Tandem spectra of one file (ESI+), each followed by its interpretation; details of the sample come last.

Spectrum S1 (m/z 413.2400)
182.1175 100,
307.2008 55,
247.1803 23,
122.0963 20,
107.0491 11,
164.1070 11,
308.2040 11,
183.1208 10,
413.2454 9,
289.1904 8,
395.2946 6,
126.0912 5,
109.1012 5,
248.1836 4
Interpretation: Tentative composition C24H33N2O4+. Confidence 0.79. Retention 170 s.
Peak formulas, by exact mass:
107.0491: C7H7O+
109.1012: C8H13+
122.0963: C8H12N+
126.0912: C7H12NO+
164.1070: C10H14NO+
182.1175: C10H16NO2+
247.1803: C15H23N2O+
289.1904: C17H25N2O2+
307.2008: C17H27N2O3+
413.2454: precursor

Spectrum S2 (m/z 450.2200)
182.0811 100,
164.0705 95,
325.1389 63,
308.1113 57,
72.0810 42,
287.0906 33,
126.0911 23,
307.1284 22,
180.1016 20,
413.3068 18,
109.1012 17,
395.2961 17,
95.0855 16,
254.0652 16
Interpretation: By mass alone: 109.1012 C8H13+, 95.0855 C7H11+, 72.0810 C4H10N+. Retention 170 s.

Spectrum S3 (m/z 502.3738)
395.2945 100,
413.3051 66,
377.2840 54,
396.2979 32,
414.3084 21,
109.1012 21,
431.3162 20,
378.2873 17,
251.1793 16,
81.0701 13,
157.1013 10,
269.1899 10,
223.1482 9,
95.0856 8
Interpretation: C27H52NO7+; most likely C27H48O7 as [M+NH4]+. No structure assigned. Retention 172 s.

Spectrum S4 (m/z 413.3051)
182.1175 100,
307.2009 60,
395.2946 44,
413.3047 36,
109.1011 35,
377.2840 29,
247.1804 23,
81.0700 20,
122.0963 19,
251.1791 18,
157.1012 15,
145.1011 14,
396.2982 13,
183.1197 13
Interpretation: C27H41O3+; most likely C27H44O5 as [M+H-2H2O]+. No structure assigned. Retention 172 s.

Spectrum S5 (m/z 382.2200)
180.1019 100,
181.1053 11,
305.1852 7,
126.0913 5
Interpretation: No annotation. Retention 173 s.

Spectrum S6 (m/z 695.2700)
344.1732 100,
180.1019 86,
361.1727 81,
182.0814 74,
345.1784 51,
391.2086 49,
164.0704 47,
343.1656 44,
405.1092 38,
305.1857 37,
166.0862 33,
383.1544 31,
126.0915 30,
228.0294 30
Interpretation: Formula candidates: C25H47N2O20+, score 0.32. By mass alone: 126.0915 C7H12NO+. Retention 173 s.

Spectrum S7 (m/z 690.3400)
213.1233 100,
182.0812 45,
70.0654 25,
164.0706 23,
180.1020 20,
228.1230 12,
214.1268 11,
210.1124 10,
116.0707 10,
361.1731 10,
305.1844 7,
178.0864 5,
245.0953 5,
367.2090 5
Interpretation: By mass alone: 116.0707 C5H10NO2+, 70.0654 C4H8N+. Possible markers: 70.0654 (proline immonium). Retention 173 s.

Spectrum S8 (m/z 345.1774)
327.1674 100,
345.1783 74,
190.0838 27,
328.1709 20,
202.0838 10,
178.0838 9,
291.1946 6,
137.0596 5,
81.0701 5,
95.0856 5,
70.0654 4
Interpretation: Formula candidates: C14H25N4O6+, score 0.19. Precursor loses H2O to 327.1674. By mass alone: 95.0856 C7H11+, 81.0701 C6H9+. Retention 173 s.

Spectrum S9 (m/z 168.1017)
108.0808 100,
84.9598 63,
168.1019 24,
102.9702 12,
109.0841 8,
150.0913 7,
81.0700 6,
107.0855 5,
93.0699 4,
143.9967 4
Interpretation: Tentative composition C9H14NO2+. Confidence 0.72. Retention 173 s.
Peak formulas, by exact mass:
81.0700: C6H9+
93.0699: C7H9+
107.0855: C8H11+
108.0808: C7H10N+
150.0913: C9H12NO+
168.1019: precursor

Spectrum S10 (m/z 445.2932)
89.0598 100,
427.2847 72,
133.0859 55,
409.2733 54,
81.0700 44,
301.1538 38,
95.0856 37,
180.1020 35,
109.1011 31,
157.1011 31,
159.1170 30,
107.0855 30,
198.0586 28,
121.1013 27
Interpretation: Precursor loses H2O to 427.2847, 2 H2O to 409.2733. By mass alone: 159.1170 C12H15+, 157.1011 C12H13+, 109.1011 C8H13+, 107.0855 C8H11+, 95.0856 C7H11+, 89.0598 C4H9O2+, 81.0700 C6H9+. Possible markers: 89.0598 (polyethylene glycol unit). Retention 174 s.

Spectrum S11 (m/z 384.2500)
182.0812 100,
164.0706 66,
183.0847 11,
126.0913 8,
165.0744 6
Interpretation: Formula candidates: C19H34N3O5+, score 0.10. Retention 175 s.

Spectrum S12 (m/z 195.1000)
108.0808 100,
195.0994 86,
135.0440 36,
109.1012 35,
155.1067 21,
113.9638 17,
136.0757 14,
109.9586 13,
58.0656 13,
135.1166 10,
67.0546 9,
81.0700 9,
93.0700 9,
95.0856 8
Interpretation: Tentative composition C9H16NaO3+. The call may need more than this one scan. Retention 175 s.

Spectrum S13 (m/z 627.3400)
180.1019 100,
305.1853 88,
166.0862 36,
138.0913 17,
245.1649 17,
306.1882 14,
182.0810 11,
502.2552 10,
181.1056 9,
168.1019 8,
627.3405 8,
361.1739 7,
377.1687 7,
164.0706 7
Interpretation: C33H47N4O8+; most likely C33H46N4O8 as [M+H]+. No structure assigned. This scan alone may not settle the call. Confidence 0.84. Retention 176 s.
Peak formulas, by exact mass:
138.0913: C8H12NO+
164.0706: C9H10NO2+
166.0862: C9H12NO2+
168.1019: C9H14NO2+
180.1019: C10H14NO2+
182.0810: C9H12NO3+
245.1649: C15H21N2O+
305.1853: C17H25N2O3+
502.2552: C26H36N3O7+
627.3405: precursor

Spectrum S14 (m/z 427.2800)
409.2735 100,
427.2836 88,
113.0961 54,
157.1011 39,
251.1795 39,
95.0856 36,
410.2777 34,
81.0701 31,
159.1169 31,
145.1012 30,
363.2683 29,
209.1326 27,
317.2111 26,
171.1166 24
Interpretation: By mass alone: 171.1166 C13H15+, 159.1169 C12H15+, 157.1011 C12H13+, 145.1012 C11H13+, 95.0856 C7H11+, 81.0701 C6H9+. Retention 176 s.

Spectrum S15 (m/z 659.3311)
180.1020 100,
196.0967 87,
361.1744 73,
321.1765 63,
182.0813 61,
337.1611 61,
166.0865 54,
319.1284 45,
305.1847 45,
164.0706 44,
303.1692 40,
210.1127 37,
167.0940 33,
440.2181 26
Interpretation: Unknown. Retention 176 s.

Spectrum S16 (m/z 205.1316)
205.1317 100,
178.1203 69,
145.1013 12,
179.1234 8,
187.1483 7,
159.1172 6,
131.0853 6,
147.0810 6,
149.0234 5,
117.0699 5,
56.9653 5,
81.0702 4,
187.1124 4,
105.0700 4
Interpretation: Tentative composition C10H18N2NaO+. Confidence 0.61. Retention 177 s.
Peak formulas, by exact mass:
81.0702: C6H9+
105.0700: C8H9+
117.0699: C9H9+
131.0853: C10H11+
178.1203: C9H17NNaO+
205.1317: precursor

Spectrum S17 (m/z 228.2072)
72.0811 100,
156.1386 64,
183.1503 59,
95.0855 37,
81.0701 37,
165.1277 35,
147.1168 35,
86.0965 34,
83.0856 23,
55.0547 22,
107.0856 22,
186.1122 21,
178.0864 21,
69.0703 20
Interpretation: Tentative composition C12H26N3O+. This scan alone may not settle the call. Confidence 0.90. Retention 177 s.
Peak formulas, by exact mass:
55.0547: C4H7+
69.0703: C5H9+
72.0811: C4H10N+
81.0701: C6H9+
83.0856: C6H11+
86.0965: C5H12N+
95.0855: C7H11+
107.0856: C8H11+
156.1386: C9H18NO+

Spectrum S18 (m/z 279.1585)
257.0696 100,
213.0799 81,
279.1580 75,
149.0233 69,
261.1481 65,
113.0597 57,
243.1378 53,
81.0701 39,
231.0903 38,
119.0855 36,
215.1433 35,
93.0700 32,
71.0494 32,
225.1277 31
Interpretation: The ion is C16H23O4+. Confidence 0.98. Retention 177 s.
Peak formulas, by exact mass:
71.0494: C4H7O+
81.0701: C6H9+
93.0700: C7H9+
113.0597: C6H9O2+
119.0855: C9H11+
149.0233: C8H5O3+
215.1433: C15H19O+
225.1277: C16H17O+
243.1378: C16H19O2+
261.1481: C16H21O3+
279.1580: precursor

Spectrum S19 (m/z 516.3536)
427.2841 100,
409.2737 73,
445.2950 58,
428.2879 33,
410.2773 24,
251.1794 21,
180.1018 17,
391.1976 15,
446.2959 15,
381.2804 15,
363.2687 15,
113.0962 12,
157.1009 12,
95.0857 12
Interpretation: C27H50NO8+; most likely C27H46O8 as [M+NH4]+. No structure assigned. Likely class: Steroids and steroid derivatives. Confidence 0.85. Retention 178 s.
Peak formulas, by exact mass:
95.0857: C7H11+
113.0962: C7H13O+
157.1009: C12H13+
180.1018: C10H14NO2+
251.1794: C19H23+
381.2804: C26H37O2+
427.2841: C27H39O4+
445.2950: C27H41O5+

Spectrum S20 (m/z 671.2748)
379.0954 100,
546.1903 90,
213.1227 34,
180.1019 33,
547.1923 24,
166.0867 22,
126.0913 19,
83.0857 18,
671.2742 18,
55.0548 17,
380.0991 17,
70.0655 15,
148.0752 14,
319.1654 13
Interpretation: By mass alone: 83.0857 C6H11+, 70.0655 C4H8N+, 55.0548 C4H7+. Retention 178 s.

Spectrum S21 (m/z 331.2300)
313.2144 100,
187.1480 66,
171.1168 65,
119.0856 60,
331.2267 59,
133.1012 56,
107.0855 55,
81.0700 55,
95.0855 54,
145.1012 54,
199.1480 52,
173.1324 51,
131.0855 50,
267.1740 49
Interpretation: By mass alone: 131.0855 C10H11+, 119.0856 C9H11+, 107.0855 C8H11+, 95.0855 C7H11+, 81.0700 C6H9+. Retention 179 s.

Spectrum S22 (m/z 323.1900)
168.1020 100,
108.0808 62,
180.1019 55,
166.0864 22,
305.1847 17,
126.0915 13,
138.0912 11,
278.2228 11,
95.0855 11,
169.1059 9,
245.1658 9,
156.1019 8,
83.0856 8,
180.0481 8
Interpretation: By mass alone: 126.0915 C7H12NO+, 108.0808 C7H10N+, 95.0855 C7H11+, 83.0856 C6H11+. Retention 179 s.

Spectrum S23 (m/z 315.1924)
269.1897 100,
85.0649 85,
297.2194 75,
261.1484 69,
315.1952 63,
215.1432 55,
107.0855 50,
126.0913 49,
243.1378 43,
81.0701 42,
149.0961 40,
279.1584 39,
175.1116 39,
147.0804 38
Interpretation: By mass alone: 149.0961 C10H13O+, 107.0855 C8H11+, 85.0649 C5H9O+, 81.0701 C6H9+. Retention 179 s.

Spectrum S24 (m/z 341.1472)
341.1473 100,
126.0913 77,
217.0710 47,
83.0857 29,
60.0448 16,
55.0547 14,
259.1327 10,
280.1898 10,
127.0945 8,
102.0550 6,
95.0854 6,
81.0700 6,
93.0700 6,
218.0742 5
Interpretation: C17H22N2NaO4+; most likely C17H22N2O4 as [M+Na]+. No structure assigned. This ion alone may not settle the call. Confidence 0.86. Retention 179 s.
Peak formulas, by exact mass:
55.0547: C4H7+
60.0448: C2H6NO+
81.0700: C6H9+
83.0857: C6H11+
93.0700: C7H9+
95.0854: C7H11+
102.0550: C4H8NO2+
126.0913: C7H12NO+
217.0710: C10H12NNaO3+•
259.1327: C16H19O3+
341.1473: precursor

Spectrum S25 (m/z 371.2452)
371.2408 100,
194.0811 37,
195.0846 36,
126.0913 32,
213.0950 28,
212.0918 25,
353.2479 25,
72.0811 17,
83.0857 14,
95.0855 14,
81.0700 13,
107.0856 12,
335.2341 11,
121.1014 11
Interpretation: By mass alone: 107.0856 C8H11+, 95.0855 C7H11+, 83.0857 C6H11+, 81.0700 C6H9+, 72.0811 C4H10N+. Retention 180 s.

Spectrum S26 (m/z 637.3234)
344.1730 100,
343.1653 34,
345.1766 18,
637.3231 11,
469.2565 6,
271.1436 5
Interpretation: C34H45N4O8+; most likely C17H22N2O4 as [2M+H]+. No structure assigned. This ion alone may not settle the call. Confidence 0.83. Retention 180 s.
Peak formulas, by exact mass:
271.1436: C16H19N2O2+
343.1653: C19H23N2O4+
344.1730: C19H24N2O4+•
637.3231: precursor

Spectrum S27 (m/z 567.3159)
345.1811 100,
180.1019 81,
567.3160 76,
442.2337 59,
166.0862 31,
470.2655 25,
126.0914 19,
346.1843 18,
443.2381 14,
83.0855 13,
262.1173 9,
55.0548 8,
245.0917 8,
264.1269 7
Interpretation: By mass alone: 126.0914 C7H12NO+, 83.0855 C6H11+, 55.0548 C4H7+. Retention 180 s.

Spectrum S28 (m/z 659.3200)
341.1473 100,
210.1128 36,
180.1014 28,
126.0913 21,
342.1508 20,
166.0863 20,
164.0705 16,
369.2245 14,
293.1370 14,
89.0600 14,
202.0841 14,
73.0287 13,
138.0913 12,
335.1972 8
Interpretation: By mass alone: 89.0600 C4H9O2+, 73.0287 C3H5O2+. Retention 181 s.

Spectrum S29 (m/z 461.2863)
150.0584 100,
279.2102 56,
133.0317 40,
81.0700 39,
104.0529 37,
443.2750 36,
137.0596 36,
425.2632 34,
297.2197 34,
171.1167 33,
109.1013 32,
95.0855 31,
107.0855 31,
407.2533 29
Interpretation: Formula candidates: C23H45N2O3S2+, score 0.09. Precursor loses H2O to 443.2750, 3 H2O to 407.2533. By mass alone: 171.1167 C13H15+, 109.1013 C8H13+, 107.0855 C8H11+, 95.0855 C7H11+, 81.0700 C6H9+. Retention 181 s.

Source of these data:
Organism or sample type: Rattus norvegicus
Instrument: Q Exactive
Sample: material: feces
Dataset: ONR RatStudy
